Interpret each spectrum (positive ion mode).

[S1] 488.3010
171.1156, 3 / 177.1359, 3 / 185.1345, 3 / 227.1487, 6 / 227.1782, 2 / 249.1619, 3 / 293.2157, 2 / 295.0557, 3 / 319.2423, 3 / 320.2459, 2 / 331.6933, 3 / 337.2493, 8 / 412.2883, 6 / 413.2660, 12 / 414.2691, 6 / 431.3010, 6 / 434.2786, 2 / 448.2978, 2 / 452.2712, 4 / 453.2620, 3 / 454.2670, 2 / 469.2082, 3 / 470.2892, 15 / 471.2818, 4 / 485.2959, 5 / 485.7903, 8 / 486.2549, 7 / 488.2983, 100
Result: [M+Na]+ of C26H43NO6; a weak lead is glycocholic acid, CC(CCC(=O)NCC(=O)O)C1CCC2C3C(O)CC4CC(O)CCC4(C)C3CC(O)C12C or something close to it. Likely class: Steroids and steroid derivatives. RT 4.0 min.

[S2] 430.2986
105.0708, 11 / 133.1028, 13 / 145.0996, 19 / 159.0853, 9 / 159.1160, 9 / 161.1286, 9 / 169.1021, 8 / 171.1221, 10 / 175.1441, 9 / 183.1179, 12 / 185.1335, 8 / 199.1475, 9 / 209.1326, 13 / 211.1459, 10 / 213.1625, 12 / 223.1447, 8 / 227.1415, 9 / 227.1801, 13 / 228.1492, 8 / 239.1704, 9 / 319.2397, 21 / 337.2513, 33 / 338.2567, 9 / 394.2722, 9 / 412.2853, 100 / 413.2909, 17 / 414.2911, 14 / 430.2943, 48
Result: Assigned ions: 412.2853 C26H38NO3+, 337.2513 C24H33O+. Likely glycocholic acid, CC(CCC(=O)NCC(=O)O)C1CCC2C3C(O)CC4CC(O)CCC4(C)C3CC(O)C12C (C26H43NO6, [M+H-2H2O]+). RT 4.2 min.
Ranked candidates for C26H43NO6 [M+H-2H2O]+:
  glycocholic acid, CC(CCC(=O)NCC(=O)O)C1CCC2C3C(O)CC4CC(O)CCC4(C)C3CC(O)C12C 0.72
  CC(CCC(=O)NCC(=O)O)C1CCC2C3(O)CCC4CC(O)CCC4(C)C3CC(O)C12C 0.03
  not listed 0.25

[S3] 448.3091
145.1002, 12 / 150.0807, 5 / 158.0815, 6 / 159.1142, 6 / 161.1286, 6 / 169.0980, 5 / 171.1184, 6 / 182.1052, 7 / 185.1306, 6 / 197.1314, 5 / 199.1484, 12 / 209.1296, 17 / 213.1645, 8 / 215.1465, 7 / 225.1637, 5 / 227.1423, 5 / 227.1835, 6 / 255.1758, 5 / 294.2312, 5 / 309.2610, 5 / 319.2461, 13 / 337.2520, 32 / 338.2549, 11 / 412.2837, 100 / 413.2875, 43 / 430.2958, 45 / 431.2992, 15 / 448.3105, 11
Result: Ion formula probably C26H42NO5+. This ion alone may not settle the call. RT 4.2 min.

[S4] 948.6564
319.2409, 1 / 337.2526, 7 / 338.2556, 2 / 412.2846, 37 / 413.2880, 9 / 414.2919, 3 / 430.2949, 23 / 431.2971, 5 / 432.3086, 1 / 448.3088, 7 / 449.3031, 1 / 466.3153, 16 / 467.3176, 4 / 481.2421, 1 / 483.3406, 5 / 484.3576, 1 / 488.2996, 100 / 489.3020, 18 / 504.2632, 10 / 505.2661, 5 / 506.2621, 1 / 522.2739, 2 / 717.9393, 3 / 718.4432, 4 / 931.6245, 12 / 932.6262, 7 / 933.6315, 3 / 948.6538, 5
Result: [2M+NH4]+ of C26H43NO6; probably glycocholic acid, CC(CCC(=O)NCC(=O)O)C1CCC2C3C(O)CC4CC(O)CCC4(C)C3CC(O)C12C or a near isomer. This ion alone may not settle the call. RT 4.2 min.

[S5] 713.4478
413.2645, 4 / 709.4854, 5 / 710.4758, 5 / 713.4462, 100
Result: The ion is C36H66NaO12+. This ion alone may not settle the call. RT 6.8 min.

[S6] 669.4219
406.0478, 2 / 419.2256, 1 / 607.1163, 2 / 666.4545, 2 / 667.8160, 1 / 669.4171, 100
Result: The ion is C34H62NaO11+. This ion alone may not settle the call. RT 6.8 min.

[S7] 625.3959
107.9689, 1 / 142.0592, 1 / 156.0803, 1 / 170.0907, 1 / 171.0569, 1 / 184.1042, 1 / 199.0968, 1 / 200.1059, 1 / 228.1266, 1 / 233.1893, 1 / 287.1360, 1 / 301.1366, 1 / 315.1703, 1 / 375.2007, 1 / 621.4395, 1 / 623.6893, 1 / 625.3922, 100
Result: Tentatively Igepal CA, CC(C)(C)CC(C)(C)c1ccc(OCCOCCOCCOCCOCCOCCOCCOCCOCCO)cc1 (C32H58O10, [M+Na]+). This ion alone may not settle the call. RT 6.8 min.

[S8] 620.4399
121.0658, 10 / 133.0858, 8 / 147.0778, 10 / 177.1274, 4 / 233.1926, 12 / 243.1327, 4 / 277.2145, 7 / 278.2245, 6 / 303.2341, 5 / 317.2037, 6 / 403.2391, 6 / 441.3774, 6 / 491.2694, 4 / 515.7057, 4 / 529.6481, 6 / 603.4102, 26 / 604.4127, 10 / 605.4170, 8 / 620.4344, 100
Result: The ion is C32H62NO10+. Likely class: Benzene and substituted derivatives. A better scan would help confirm this. RT 6.8 min.

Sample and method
Species: Cyanobacteria
Instrument: maXis
Preparation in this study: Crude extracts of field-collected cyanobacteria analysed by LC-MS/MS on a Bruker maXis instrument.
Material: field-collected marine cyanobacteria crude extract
Method: maXis LC-MS/MS
Dataset: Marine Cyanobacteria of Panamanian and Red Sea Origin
Keywords: cyanobacteria
MassIVE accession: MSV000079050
